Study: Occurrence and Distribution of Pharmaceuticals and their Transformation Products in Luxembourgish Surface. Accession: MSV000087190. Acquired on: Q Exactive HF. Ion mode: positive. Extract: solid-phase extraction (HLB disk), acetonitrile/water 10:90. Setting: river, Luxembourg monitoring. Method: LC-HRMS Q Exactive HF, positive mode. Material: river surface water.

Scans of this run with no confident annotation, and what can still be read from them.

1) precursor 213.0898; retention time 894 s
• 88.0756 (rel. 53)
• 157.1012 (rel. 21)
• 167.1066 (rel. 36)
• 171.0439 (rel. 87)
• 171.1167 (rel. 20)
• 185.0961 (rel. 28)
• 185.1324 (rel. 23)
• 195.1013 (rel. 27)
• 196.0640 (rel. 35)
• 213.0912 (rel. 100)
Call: Best ion formula, uncertain: C14H13O2+. This spectrum alone may not be enough to confirm it.

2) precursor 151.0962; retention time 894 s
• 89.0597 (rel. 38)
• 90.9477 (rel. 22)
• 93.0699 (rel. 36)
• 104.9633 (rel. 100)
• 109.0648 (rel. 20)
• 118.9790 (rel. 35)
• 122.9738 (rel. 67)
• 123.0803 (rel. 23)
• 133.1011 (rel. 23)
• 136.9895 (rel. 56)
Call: Likely formula C6H14O4 ([M+H]+, ion C6H15O4+). Some main peaks are unassigned, so the spectrum may be mixed.

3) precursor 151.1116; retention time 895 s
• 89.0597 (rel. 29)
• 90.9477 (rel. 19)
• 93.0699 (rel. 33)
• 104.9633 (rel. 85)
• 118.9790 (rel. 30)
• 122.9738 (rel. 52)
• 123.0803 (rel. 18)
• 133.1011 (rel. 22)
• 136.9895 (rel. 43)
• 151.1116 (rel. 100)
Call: Best ion formula, uncertain: C10H15O+.
